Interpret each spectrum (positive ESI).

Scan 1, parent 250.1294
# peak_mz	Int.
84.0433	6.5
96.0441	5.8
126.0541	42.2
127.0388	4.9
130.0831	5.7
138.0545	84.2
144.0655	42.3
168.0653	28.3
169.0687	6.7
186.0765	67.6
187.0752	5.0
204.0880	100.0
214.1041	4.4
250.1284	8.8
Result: Tentatively CCOC1OC(CO)C(O)C(O)C1NC(C)=O (C10H19NO6, [M+H]+). Likely class: Organooxygen compounds. (p = 0.60). It comes off at 0.8 min.
Ranked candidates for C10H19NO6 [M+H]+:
CCOC1OC(CO)C(O)C(O)C1NC(C)=O (0.60)
none of these (0.40)
Peak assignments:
250.1284: C10H20NO6+ precursor
204.0880: C8H14NO5+
186.0765: C8H12NO4+
168.0653: C8H10NO3+
144.0655: C6H10NO3+
138.0545: C7H8NO2+
127.0388: C6H7O3+
126.0541: C6H8NO2+
96.0441: C5H6NO+
84.0433: C4H6NO+

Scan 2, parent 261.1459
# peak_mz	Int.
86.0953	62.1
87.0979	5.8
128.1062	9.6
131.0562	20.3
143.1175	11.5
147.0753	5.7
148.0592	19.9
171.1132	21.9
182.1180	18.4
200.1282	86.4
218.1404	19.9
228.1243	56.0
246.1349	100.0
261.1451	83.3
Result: Ion C11H21N2O5+, likely [M+H]+ of C11H20N2O5; structure open. Likely class: Carboxylic acids and derivatives. (p = 0.85). It comes off at 0.8 min.
Peak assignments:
261.1451: C11H21N2O5+ precursor
218.1404: C10H20NO4+
200.1282: C10H18NO3+
182.1180: C10H16NO2+
171.1132: C8H15N2O2+
148.0592: C5H10NO4+
147.0753: C5H11N2O3+
143.1175: C7H15N2O+
128.1062: C7H14NO+
86.0953: C5H12N+

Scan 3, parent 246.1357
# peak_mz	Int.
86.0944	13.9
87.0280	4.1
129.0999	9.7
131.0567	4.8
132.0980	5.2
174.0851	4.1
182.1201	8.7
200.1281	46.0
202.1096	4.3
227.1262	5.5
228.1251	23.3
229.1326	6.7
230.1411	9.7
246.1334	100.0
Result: Ion formula probably C11H20NO5+. A better scan would help confirm this. It comes off at 0.8 min.

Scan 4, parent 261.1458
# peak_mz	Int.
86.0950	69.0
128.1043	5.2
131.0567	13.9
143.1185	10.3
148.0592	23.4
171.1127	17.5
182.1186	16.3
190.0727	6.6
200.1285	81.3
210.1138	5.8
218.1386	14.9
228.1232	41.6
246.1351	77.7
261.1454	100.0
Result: Ion C11H21N2O5+, likely [M+H]+ of C11H20N2O5; structure open. It comes off at 0.8 min.

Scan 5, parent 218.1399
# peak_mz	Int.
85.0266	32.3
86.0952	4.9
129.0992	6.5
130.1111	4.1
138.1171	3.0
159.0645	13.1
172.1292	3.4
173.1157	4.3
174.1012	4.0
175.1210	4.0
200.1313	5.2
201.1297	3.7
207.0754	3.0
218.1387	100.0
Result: Ion formula C10H20NO4+; adduct and structure open. It comes off at 0.8 min.

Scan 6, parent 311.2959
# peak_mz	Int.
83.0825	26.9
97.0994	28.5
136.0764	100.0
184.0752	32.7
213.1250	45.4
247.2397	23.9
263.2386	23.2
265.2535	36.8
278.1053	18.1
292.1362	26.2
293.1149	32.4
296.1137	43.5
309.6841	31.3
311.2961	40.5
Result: Mass differences fit C2H6O to 265.2535. It comes off at 0.8 min.

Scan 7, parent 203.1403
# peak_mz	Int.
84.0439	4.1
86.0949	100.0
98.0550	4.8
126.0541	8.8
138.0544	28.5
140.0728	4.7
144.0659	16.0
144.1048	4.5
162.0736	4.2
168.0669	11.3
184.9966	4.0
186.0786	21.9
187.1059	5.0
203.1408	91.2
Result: Mass differences fit C3H9N to 144.0659. Small ions: 144.0659 C6H10NO3+. It comes off at 0.8 min.

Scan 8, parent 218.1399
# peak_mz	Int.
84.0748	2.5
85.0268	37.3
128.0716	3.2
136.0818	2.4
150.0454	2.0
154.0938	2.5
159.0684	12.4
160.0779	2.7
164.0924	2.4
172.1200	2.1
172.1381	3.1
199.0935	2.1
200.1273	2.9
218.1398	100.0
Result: Ion formula C10H20NO4+; adduct and structure open. It comes off at 0.8 min.

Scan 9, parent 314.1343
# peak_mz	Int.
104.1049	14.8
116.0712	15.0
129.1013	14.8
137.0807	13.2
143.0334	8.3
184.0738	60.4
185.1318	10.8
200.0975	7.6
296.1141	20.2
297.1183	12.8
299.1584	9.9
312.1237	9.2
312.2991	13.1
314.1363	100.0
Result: Small ions: 116.0712 C5H10NO2+. It comes off at 0.8 min.

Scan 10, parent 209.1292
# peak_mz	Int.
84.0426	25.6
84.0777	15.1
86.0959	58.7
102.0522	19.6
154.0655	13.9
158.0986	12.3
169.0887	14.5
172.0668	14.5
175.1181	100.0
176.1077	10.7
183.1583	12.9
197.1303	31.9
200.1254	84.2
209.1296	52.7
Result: Ion formula probably C11H17N2O2+. This spectrum alone may not be enough to confirm it. Much of the strong signal is not assigned to this ion. It comes off at 0.8 min.

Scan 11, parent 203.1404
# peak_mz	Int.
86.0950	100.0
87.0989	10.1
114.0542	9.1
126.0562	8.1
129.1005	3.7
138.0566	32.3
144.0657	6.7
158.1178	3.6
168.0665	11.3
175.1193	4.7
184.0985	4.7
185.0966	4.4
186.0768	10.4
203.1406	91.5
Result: Ion C9H19N2O3+, likely [M+H]+ of C9H18N2O3; structure open. (p = 0.82). It comes off at 0.8 min.
Peak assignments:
203.1406: C9H19N2O3+ precursor
144.0657: C6H10NO3+
126.0562: C6H8NO2+
114.0542: C5H8NO2+
86.0950: C5H12N+

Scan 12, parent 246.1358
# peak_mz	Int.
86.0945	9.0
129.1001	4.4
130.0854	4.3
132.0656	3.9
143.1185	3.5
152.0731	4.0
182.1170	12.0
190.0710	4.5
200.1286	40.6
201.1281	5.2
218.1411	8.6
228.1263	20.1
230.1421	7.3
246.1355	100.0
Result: Ion C11H20NO5+, likely [M+H]+ of C11H19NO5; structure open. A better scan would help confirm this. (p = 0.75). It comes off at 0.8 min.
Peak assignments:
246.1355: C11H20NO5+ precursor
200.1286: C10H18NO3+
190.0710: C7H12NO5+
182.1170: C10H16NO2+
132.0656: C5H10NO3+
130.0854: C6H12NO2+

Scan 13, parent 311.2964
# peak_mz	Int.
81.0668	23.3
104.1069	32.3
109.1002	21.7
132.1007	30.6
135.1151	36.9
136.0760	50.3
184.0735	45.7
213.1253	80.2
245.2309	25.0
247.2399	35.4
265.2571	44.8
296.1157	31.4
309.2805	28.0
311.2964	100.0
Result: Small ions: 104.1069 C5H14NO+. Commonly read as 104.1069 (choline), though other structures fit. It comes off at 0.8 min.

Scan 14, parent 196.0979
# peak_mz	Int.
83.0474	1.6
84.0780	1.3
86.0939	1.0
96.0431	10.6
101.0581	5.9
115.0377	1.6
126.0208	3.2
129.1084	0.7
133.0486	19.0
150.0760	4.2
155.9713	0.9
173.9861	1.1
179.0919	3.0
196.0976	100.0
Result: Ion formula C10H14NO3+; adduct and structure open. A better scan would help confirm this. It comes off at 0.8 min.

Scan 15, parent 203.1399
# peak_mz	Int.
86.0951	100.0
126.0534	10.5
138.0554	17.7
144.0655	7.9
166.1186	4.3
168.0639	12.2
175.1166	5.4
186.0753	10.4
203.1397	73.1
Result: Ion C9H19N2O3+, likely [M+H]+ of C9H18N2O3; structure open. (p = 0.83). It comes off at 0.8 min.
Peak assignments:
203.1397: C9H19N2O3+ precursor
144.0655: C6H10NO3+
86.0951: C5H12N+

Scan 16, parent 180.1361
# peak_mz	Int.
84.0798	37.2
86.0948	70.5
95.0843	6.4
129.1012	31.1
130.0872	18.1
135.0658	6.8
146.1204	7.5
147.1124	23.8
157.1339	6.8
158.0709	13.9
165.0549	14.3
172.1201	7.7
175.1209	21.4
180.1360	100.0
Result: Small ions: 84.0798 C5H10N+. Commonly read as 84.0798 (lysine or pipecolate immonium), though other structures fit. It comes off at 0.8 min.

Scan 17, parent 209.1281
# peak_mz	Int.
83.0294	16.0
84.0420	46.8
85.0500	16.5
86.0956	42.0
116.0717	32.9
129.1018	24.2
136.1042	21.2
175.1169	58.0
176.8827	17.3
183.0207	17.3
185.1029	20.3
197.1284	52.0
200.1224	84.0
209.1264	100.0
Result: Small ions: 116.0717 C5H10NO2+, 86.0956 C5H12N+. Commonly read as 86.0956 (leucine or isoleucine immonium), though other structures fit. It comes off at 0.9 min.

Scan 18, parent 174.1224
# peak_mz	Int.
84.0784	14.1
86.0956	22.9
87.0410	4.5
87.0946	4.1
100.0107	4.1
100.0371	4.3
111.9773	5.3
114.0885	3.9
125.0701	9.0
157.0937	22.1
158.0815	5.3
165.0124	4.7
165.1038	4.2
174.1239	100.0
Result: Small ions: 86.0956 C5H12N+. Commonly read as 86.0956 (leucine or isoleucine immonium), though other structures fit. It comes off at 0.9 min.

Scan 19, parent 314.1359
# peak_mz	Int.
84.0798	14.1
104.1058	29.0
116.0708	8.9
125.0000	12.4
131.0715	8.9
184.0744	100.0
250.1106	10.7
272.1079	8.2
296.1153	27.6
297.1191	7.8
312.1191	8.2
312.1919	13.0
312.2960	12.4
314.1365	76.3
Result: Small ions: 116.0708 C5H10NO2+, 104.1058 C5H14NO+, 84.0798 C5H10N+. Commonly read as 104.1058 (choline), though other structures fit. Candidate ion formulas, none certain: C11H25NO7P+ (52% of fragment height). It comes off at 0.9 min.

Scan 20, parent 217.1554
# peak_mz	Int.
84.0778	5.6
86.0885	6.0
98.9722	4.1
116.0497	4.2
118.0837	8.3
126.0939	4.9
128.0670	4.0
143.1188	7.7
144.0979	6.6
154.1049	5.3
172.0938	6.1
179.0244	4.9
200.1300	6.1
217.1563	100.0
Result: Ion formula probably C10H21N2O3+. A better scan would help confirm this. It comes off at 0.9 min.

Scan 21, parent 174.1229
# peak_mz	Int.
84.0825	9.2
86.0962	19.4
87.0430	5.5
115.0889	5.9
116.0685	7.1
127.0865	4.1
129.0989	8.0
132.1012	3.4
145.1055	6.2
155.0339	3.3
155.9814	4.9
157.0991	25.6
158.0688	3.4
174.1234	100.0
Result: Ion formula probably C7H16N3O2+. A better scan would help confirm this. It comes off at 0.9 min.

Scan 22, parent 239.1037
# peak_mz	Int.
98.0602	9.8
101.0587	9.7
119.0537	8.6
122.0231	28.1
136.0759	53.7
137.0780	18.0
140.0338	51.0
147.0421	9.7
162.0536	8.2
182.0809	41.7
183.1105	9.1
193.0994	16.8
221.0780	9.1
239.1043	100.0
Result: Tentatively Gly-Tyr, NCC(=O)NC(Cc1ccc(O)cc1)C(=O)O or a related isomer (C11H14N2O4, [M+H]+). (p = 0.58). It comes off at 0.9 min.
Ranked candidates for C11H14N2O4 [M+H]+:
Gly-Tyr, NCC(=O)NC(Cc1ccc(O)cc1)C(=O)O (0.58)
none of these (0.42)
Peak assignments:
239.1043: C11H15N2O4+ precursor
182.0809: C9H12NO3+
162.0536: C9H8NO2+
140.0338: C6H6NO3+
136.0759: C8H10NO+
122.0231: C6H4NO2+
101.0587: C5H9O2+
98.0602: C5H8NO+

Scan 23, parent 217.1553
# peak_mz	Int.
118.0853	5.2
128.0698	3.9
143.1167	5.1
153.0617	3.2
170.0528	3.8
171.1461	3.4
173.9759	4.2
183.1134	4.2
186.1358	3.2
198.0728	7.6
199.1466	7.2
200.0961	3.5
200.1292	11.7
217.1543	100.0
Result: Ion C10H21N2O3+, likely [M+H]+ of C10H20N2O3; structure open. It comes off at 0.9 min.

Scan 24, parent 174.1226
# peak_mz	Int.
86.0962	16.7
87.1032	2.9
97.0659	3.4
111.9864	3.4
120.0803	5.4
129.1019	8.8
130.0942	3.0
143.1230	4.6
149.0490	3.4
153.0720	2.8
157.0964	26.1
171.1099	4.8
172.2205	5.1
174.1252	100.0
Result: Ion C7H16N3O2+, likely [M+H]+ of C7H15N3O2; structure open. A better scan would help confirm this. (p = 0.71). It comes off at 0.9 min.
Ranked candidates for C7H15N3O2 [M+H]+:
3-(carbamoylamino)-N-propylpropanamide, CCCNC(=O)CCNC(N)=O (0.06)
6-(carbamoylamino)hexanamide, NC(=O)CCCCCNC(N)=O (0.05)
N-[4-(carbamoylamino)butyl]acetamide, CC(=O)NCCCCNC(N)=O (in silico) (0.03)
none of these (0.86)
Peak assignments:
174.1252: C7H16N3O2+ precursor
157.0964: C7H13N2O2+
129.1019: C6H13N2O+
97.0659: C6H9O+
86.0962: C5H12N+

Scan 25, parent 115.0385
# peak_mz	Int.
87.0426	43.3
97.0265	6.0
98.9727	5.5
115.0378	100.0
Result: Ion formula C5H7O3+; adduct and structure open. A better scan would help confirm this. It comes off at 0.9 min.

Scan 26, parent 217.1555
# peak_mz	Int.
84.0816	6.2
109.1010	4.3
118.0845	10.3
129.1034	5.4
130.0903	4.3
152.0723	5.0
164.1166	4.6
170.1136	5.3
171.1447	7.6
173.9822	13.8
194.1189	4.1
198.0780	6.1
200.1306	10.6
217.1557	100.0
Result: Ion formula probably C10H21N2O3+. A better scan would help confirm this. It comes off at 0.9 min.

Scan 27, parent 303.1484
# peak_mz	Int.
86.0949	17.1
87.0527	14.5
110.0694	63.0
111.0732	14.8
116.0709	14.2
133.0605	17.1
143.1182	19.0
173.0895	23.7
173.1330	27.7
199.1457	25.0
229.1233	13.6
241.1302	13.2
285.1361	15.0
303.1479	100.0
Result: Mass differences fit H2O to 285.1361. Small ions: 173.1330 C13H17+, 116.0709 C5H10NO2+. It comes off at 0.9 min.

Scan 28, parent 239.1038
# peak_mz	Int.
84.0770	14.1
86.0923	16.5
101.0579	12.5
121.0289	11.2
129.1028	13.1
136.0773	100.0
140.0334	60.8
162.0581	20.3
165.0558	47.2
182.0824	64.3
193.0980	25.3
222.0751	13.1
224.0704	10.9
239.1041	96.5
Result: Ion formula C11H15N2O4+; adduct and structure open. Likely class: Carboxylic acids and derivatives. (p = 1.00). It comes off at 0.9 min.
Peak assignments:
239.1041: C11H15N2O4+ precursor
222.0751: C11H12NO4+
193.0980: C10H13N2O2+
182.0824: C9H12NO3+
165.0558: C9H9O3+
140.0334: C6H6NO3+
121.0289: C7H5O2+

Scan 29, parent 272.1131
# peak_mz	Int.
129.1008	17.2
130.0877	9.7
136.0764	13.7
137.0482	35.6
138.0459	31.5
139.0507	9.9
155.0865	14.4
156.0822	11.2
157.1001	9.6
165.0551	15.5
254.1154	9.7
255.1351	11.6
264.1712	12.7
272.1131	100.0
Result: Small ions: 155.0865 C12H11+, 136.0764 C8H10NO+. Commonly read as 136.0764 (tyrosine immonium), though other structures fit. It comes off at 0.9 min.

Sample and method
Source: Mus musculus
MS platform: maXis
Preparation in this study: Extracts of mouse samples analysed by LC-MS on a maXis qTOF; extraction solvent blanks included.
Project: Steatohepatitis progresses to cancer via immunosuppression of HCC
